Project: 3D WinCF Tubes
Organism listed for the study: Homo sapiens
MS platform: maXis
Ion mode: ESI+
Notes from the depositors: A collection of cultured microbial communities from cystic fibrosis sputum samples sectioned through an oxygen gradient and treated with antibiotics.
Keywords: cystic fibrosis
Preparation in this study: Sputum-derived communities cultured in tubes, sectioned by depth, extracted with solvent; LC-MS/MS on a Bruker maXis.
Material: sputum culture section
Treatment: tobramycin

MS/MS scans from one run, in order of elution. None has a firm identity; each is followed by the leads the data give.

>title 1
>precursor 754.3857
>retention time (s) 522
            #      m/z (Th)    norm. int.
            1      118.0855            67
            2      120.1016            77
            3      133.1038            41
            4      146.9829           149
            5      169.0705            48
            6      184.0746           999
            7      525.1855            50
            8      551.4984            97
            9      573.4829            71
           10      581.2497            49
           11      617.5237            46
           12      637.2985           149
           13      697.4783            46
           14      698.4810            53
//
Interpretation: Low-mass fragments fit 120.1016 C5H14NO2+, 118.0855 C5H12NO2+.

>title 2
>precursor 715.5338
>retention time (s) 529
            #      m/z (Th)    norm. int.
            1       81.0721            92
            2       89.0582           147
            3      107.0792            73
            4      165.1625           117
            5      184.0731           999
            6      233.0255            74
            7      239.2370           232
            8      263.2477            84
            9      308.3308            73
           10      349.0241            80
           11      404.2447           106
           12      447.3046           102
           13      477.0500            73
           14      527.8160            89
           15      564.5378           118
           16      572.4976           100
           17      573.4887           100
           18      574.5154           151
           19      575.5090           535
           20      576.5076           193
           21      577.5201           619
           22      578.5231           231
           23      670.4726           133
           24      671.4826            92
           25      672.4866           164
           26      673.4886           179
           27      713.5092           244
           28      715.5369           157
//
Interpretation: Best ion formula, uncertain: C37H77N2NaO7P+. Another ion of the same compound would help confirm this.
Peak formulas, by exact mass: m/z 715.5369 C37H77N2NaO7P+ (precursor); m/z 673.4886 C34H71N2NaO7P+ (C3H6 lost); m/z 672.4866 C35H72NNaO7P+ (C2H5N lost); m/z 670.4726 C35H70NNaO7P+ (C2H7N lost); m/z 576.5076 C33H71NO4P+ (C4H6NNaO3 lost); m/z 574.5154 C35H69NNaO3+ (C2H8NO4P lost); m/z 564.5378 C36H70NO3+ (CH7NNaO4P lost); m/z 308.3308 C21H42N+; m/z 239.2370 C16H31O+; m/z 165.1625 C12H21+

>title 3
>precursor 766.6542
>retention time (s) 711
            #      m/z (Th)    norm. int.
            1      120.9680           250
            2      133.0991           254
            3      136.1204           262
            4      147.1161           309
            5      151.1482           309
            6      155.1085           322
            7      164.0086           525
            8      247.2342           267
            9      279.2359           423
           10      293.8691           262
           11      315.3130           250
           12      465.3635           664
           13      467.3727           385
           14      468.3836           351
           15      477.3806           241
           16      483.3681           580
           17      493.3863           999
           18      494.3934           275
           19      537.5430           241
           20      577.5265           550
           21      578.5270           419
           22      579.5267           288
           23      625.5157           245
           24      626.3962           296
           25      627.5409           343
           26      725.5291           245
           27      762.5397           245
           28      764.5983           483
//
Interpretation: Low-mass fragments fit 151.1482 C11H19+, 147.1161 C11H15+.

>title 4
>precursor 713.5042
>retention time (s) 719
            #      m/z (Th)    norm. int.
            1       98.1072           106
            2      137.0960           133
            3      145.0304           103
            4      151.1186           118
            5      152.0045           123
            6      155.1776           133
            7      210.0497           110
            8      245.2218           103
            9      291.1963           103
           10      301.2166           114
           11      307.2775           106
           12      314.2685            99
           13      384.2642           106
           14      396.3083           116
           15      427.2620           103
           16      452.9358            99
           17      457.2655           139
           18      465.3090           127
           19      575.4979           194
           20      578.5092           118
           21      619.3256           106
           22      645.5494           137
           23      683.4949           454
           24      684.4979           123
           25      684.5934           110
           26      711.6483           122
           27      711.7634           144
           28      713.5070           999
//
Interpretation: Neutral losses: CH2O to 683.4949. Low-mass fragments fit 155.1776 C11H23+.

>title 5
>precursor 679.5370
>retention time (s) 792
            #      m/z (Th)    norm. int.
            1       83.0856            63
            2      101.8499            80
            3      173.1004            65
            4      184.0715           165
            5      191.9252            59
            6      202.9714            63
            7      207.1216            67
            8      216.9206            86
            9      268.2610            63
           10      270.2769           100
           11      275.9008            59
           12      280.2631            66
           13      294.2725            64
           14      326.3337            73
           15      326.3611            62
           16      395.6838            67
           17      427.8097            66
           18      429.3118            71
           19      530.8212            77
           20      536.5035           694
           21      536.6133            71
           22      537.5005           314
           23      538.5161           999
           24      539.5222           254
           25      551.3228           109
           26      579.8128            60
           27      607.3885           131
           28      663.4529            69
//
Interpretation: Neutral losses: C2H8NO4P to 538.5161. Low-mass fragments fit 83.0856 C6H11+.
